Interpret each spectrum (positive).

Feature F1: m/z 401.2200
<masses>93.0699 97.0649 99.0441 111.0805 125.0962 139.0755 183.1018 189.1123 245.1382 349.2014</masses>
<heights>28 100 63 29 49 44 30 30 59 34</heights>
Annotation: Small ions: 111.0805 C7H11O+, 99.0441 C5H7O2+, 97.0649 C6H9O+, 93.0699 C7H9+. Tentative formulas, best first: C24H30N2NaO2+, score 0.08. RT 2.6 min.

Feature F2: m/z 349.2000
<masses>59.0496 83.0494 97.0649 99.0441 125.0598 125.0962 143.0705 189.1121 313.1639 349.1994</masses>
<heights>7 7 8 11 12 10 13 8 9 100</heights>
<annotation>"C3H7O+" "C5H7O+" "C6H9O+" "C5H7O2+" "C7H9O2+" "" "C7H11O3+" "C9H17O4+ (C11H12O lost)" "" "C20H29O5+ precursor"</annotation>
Annotation: Best ion formula, uncertain: C20H29O5+. A better scan would help confirm this. RT 2.6 min.

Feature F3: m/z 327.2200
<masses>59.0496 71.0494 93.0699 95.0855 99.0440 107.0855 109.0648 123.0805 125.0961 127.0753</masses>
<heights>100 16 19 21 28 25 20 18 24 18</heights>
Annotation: Small ions: 127.0753 C7H11O2+, 109.0648 C7H9O+, 107.0855 C8H11+, 99.0440 C5H7O2+, 95.0855 C7H11+, 93.0699 C7H9+, 71.0494 C4H7O+, 59.0496 C3H7O+. RT 2.5 min.

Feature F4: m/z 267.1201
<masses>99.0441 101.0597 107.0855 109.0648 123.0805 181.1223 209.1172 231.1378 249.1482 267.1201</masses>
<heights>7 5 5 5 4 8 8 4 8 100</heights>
<annotation>"C5H7O2+ (C7H13NaO3 lost)" "C5H9O2+ (C7H11NaO3 lost)" "C8H11+ (C4H9NaO5 lost)" "C7H9O+ (C5H11NaO4 lost)" "" "C11H17O2+ (CH3NaO3 lost)" "C12H17O3+ (H3NaO2 lost)" "" "" "C12H20NaO5+ precursor"</annotation>
Annotation: C12H20NaO5+; most likely C12H20O5 as [M+Na]+. No structure assigned. RT 2.4 min.

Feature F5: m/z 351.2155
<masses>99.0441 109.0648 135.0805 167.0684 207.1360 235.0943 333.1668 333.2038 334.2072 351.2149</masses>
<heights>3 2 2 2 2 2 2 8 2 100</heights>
<annotation>"C5H7O2+" "C7H9O+" "C9H11O+" "" "" "" "" "" "" "C20H31O5+ precursor"</annotation>
Annotation: Best ion formula, uncertain: C20H31O5+. A better scan would help confirm this. RT 2.4 min.

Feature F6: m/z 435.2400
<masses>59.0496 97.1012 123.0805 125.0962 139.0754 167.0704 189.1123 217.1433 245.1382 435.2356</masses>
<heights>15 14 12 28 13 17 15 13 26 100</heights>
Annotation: Small ions: 97.1012 C7H13+, 59.0496 C3H7O+. RT 2.5 min.

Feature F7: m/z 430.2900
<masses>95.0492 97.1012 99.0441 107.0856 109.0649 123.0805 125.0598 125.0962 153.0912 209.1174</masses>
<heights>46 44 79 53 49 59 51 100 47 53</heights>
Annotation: Small ions: 125.0598 C7H9O2+, 109.0649 C7H9O+, 107.0856 C8H11+, 99.0441 C5H7O2+, 97.1012 C7H13+, 95.0492 C6H7O+. Tentative formulas, best first: C21H40N3O6+, score 0.09. RT 2.5 min.

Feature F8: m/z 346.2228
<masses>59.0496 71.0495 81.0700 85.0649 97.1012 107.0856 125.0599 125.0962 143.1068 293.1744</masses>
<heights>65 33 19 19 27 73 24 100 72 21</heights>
<annotation>"C3H7O+" "C4H7O+" "C6H9+" "C5H9O+" "C7H13+" "C8H11+" "C7H9O2+" "" "C8H15O2+" "C17H25O4+ (2 H2O + NH3 lost)"</annotation>
Annotation: C17H32NO6+; most likely C17H28O6 as [M+NH4]+. No structure assigned. RT 2.5 min.

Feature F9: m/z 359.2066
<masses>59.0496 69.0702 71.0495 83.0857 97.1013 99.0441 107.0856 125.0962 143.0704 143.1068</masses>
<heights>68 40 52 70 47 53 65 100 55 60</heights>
<annotation>"C3H7O+" "C5H9+" "C4H7O+" "C6H11+" "C7H13+" "C5H7O2+" "C8H11+" "" "C7H11O3+" "C8H15O2+"</annotation>
Annotation: C18H31O7+; most likely C18H30O7 as [M+H]+. No structure assigned. RT 2.6 min.

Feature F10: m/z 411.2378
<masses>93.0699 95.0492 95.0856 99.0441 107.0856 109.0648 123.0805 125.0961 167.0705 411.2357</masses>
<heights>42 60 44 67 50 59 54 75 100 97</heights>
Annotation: Tentative formulas, best first: C22H35O7+, score 0.84. Top candidate: [M+H]+ of C22H34O7. Assuming C22H35O7+: assigned ions: 167.0705 C9H11O3+, 109.0648 C7H9O+, 107.0856 C8H11+, 99.0441 C5H7O2+, 95.0856 C7H11+, 95.0492 C6H7O+, 93.0699 C7H9+. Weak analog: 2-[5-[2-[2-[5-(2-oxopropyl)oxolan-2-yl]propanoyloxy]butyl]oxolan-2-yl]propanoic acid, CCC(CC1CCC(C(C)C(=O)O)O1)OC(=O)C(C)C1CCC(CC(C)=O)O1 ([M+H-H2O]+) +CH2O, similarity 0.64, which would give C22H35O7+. RT 2.4 min.

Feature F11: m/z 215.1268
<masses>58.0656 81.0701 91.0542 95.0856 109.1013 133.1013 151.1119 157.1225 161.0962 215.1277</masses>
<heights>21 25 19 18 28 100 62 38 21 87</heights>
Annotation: Losses from the precursor: 3 H2O to 161.0962, CH2O2 + H2O to 151.1119. Small ions: 157.1225 C9H17O2+, 151.1119 C10H15O+, 109.1013 C8H13+, 95.0856 C7H11+, 81.0701 C6H9+, 58.0656 C3H8N+. RT 2.5 min.

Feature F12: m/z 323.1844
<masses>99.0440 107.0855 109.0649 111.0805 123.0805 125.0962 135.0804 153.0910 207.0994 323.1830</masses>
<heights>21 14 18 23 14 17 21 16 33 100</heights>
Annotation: Small ions: 135.0804 C9H11O+, 111.0805 C7H11O+, 109.0649 C7H9O+, 107.0855 C8H11+, 99.0440 C5H7O2+. Tentative formulas, best first: C16H28NaO5+, score 0.14. RT 2.4 min.

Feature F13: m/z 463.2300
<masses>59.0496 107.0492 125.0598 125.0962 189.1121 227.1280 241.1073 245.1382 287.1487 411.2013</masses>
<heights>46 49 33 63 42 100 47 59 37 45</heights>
<annotation>"C3H7O+" "C7H7O+" "C7H9O2+" "" "C9H17O4+" "C12H19O4+" "C12H17O5+" "C12H21O5+" "C14H23O6+ (C11H12O2 lost)" "C21H31O8+ (C4H4 lost)"</annotation>
Annotation: Best ion formula, uncertain: C25H35O8+. A better scan would help confirm this. RT 2.5 min.

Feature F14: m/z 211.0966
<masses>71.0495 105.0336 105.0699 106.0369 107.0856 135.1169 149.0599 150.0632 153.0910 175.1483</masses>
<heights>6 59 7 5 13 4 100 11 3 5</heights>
<annotation>"C4H7O+ (C7H8O3 lost)" "C7H5O+ (C4H10O3 lost)" "C8H9+ (C3H6O4 lost)" "" "C8H11+ (C3H4O4 lost)" "" "C9H9O2+ (C2H6O2 lost)" "" "" ""</annotation>
Annotation: [M+H]+ of C11H14O4; a weak lead is 2-(2-Hydroxyethoxy)ethyl benzoate, O=C(OCCOCCO)c1ccccc1 or something close to it. RT 2.4 min.
Structure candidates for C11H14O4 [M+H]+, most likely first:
2-(2-Hydroxyethoxy)ethyl benzoate, O=C(OCCOCCO)c1ccccc1 43%
something else 57%

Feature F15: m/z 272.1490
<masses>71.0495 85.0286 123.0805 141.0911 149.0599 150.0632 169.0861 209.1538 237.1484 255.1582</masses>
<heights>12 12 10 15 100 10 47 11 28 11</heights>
<annotation>"C4H7O+" "C4H5O2+ (C9H17NO3 lost)" "" "C8H13O2+ (C5H9NO3 lost)" "C9H9O2+ (C4H13NO3 lost)" "" "C9H13O3+ (C4H9NO2 lost)" "" "" ""</annotation>
Annotation: Tentatively 2-[2-(2-hydroxyethoxy)ethoxy]ethyl benzoate, O=C(OCCOCCOCCO)c1ccccc1 (C13H18O5, [M+NH4]+). RT 2.5 min.
Structure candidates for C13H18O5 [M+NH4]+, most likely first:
2-[2-(2-hydroxyethoxy)ethoxy]ethyl benzoate, O=C(OCCOCCOCCO)c1ccccc1 56%
something else 44%

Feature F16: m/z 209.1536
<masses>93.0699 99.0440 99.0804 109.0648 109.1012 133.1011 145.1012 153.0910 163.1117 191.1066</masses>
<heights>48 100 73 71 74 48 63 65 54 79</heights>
<annotation>"C7H9+ (C6H12O2 lost)" "C5H7O2+ (C8H14 lost)" "C6H11O+ (C7H10O lost)" "C7H9O+ (C6H12O lost)" "C8H13+ (C5H8O2 lost)" "C10H13+ (C3H8O2 lost)" "C11H13+ (C2H8O2 lost)" "C9H13O2+ (C4H8 lost)" "C11H15O+ (C2H6O lost)" ""</annotation>
Annotation: C13H21O2+; most likely C13H20O2 as [M+H]+. No structure assigned. RT 2.5 min.

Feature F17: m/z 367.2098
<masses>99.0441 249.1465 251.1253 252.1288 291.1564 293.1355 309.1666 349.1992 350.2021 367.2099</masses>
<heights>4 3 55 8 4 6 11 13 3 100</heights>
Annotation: Reads as magnesium adduct ion (MgC16H36O5Cl+). RT 2.4 min.

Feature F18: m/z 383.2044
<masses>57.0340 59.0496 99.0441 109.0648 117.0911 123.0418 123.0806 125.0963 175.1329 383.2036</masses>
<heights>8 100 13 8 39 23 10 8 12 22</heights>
<annotation>"C3H5O+" "C3H7O+" "C5H7O2+" "C7H9O+" "C6H13O2+" "C5H8NaO2+" "" "" "C9H19O3+" "C18H32NaO7+ precursor"</annotation>
Annotation: Best ion formula, uncertain: C18H32NaO7+. This ion alone may not settle the call. RT 2.6 min.

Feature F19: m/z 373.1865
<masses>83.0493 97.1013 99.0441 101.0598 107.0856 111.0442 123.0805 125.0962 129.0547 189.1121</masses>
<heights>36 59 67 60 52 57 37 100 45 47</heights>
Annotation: Tentative formulas, best first: C18H29O8+, score 0.62. Assuming C18H29O8+: main product ions: 189.1121 C9H17O4+, 129.0547 C6H9O3+, 111.0442 C6H7O2+, 107.0856 C8H11+, 101.0598 C5H9O2+, 99.0441 C5H7O2+, 97.1013 C7H13+, 83.0493 C5H7O+. RT 2.6 min.

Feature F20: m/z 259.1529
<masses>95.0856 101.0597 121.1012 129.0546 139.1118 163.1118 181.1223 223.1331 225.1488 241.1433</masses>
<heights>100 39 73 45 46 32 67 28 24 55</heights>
<annotation>"C7H11+ (C6H12O5 lost)" "C5H9O2+ (C8H14O3 lost)" "C9H13+ (C4H10O5 lost)" "C6H9O3+ (C7H14O2 lost)" "C9H15O+ (C4H8O4 lost)" "C11H15O+ (C2H8O4 lost)" "C11H17O2+ (C2H6O3 lost)" "C13H19O3+ (2 H2O lost)" "" "C13H21O4+ (H2O lost)"</annotation>
Annotation: C13H23O5+; most likely C13H22O5 as [M+H]+. No structure assigned. RT 2.4 min.
Structure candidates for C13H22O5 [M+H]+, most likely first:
10-(oxiran-2-ylmethoxy)-10-oxodecanoic acid, O=C(O)CCCCCCCCC(=O)OCC1CO1 9%
O=C1CCCCCCCCC(=O)OCC(O)CO1 (in silico) 3%
something else 88%

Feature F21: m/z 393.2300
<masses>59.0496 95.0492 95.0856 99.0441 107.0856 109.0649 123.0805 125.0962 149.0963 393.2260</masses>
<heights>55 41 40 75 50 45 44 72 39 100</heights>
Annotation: Small ions: 149.0963 C10H13O+, 109.0649 C7H9O+, 107.0856 C8H11+, 99.0441 C5H7O2+, 95.0856 C7H11+, 95.0492 C6H7O+, 59.0496 C3H7O+. Tentative formulas, best first: C22H34ClN2O2+, score 0.32; C23H29N4O2+, score 0.08. RT 2.6 min.

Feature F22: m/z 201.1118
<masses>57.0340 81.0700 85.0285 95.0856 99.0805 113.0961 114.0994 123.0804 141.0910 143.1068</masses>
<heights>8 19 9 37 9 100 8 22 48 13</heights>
<annotation>"C3H5O+ (C7H12O3 lost)" "C6H9+ (C4H8O4 lost)" "C4H5O2+ (C6H12O2 lost)" "C7H11+ (C3H6O4 lost)" "C6H11O+ (C4H6O3 lost)" "C7H13O+ (C3H4O3 lost)" "" "" "C8H13O2+ (C2H4O2 lost)" "C8H15O2+ (C2H2O2 lost)"</annotation>
Annotation: C10H17O4+; most likely C10H16O4 as [M+H]+. No structure assigned. RT 2.5 min.

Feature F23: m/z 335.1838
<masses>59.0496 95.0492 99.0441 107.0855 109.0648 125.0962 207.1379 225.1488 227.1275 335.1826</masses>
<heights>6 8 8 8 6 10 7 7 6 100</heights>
<annotation>"C3H7O+" "C6H7O+" "C5H7O2+" "C8H11+" "C7H9O+" "" "C13H19O2+ (C4H9NaO3 lost)" "C13H21O3+ (C4H7NaO2 lost)" "C12H19O4+ (C5H9NaO lost)" "C17H28NaO5+ precursor"</annotation>
Annotation: Best ion formula, uncertain: C17H28NaO5+. RT 2.5 min.

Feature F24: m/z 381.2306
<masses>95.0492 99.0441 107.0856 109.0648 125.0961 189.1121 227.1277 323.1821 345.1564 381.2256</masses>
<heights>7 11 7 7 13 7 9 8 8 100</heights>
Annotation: Tentative formulas, best first: C18H37O6S+, score 0.87. Top candidate: [M+H]+ of C18H36O6S. Assuming C18H37O6S+: assigned ions: 189.1121 C9H17O4+, 109.0648 C7H9O+, 107.0856 C8H11+, 99.0441 C5H7O2+, 95.0492 C6H7O+. RT 2.4 min.

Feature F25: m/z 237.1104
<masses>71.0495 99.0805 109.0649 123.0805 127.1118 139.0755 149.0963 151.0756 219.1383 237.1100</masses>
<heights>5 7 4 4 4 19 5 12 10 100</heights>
<annotation>"C4H7O+ (C7H11NaO3 lost)" "C6H11O+ (C5H7NaO3 lost)" "C7H9O+ (C4H9NaO3 lost)" "" "C8H15O+ (C3H3NaO3 lost)" "C8H11O2+ (C3H7NaO2 lost)" "C10H13O+ (CH5NaO3 lost)" "C9H11O2+ (C2H7NaO2 lost)" "" "C11H18NaO4+ precursor"</annotation>
Annotation: Best ion formula, uncertain: C11H18NaO4+. This ion alone may not settle the call. RT 2.6 min.

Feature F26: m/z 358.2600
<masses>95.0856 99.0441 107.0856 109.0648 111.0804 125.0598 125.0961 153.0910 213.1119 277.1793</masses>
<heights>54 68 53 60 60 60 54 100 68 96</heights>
<annotation>"C7H11+" "C5H7O2+" "C8H11+" "C7H9O+" "C7H11O+" "C7H9O2+" "" "C9H13O2+" "C11H17O4+ (C8H19NO lost)" "C17H25O3+ (C2H11NO2 lost)"</annotation>
Annotation: C19H36NO5+; most likely C19H32O5 as [M+NH4]+. No structure assigned. RT 2.4 min.

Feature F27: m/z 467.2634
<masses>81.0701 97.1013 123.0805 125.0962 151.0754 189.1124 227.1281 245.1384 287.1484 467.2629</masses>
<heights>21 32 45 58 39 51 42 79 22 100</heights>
<annotation>"C6H9+" "C7H13+" "" "" "C9H11O2+" "C9H17O4+" "C12H19O4+" "C12H21O5+" "C14H23O6+ (C9H17NaO2 lost)" "C23H40NaO8+ precursor"</annotation>
Annotation: Best ion formula, uncertain: C23H40NaO8+. A better scan would help confirm this. RT 2.6 min.

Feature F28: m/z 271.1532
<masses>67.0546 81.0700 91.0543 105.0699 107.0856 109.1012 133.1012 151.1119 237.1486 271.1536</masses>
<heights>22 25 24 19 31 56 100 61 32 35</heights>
<annotation>"C5H7+" "C6H9+ (C8H14O5 lost)" "C7H7+ (C7H16O5 lost)" "C8H9+ (C6H14O5 lost)" "C8H11+ (C6H12O5 lost)" "C8H13+ (C6H10O5 lost)" "C10H13+ (C4H10O5 lost)" "C10H15O+ (C4H8O4 lost)" "" "C14H23O5+ precursor"</annotation>
Annotation: Best ion formula, uncertain: C14H23O5+. A better scan would help confirm this. RT 2.5 min.

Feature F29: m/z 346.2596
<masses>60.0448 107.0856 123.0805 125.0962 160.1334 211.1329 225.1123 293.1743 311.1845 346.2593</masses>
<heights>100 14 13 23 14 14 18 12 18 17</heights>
<annotation>"" "C8H11+" "" "" "C8H18NO2+ (C10H18O3 lost)" "" "" "" "" "C18H36NO5+ precursor"</annotation>
Annotation: Best ion formula, uncertain: C18H36NO5+. A better scan would help confirm this. RT 2.5 min.

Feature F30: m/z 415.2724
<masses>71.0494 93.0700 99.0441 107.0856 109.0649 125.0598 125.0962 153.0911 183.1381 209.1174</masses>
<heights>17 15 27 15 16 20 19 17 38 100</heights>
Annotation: Small ions: 125.0598 C7H9O2+, 109.0649 C7H9O+, 107.0856 C8H11+, 99.0441 C5H7O2+, 93.0700 C7H9+, 71.0494 C4H7O+. RT 2.6 min.

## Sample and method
Sample origin: Homo sapiens
MS platform: Q Exactive
This injection: method: C18 reverse phase, positive ESI, Q Exactive; time: day 5; material: oral cavity swab; extract: ethanol-water (9:1)
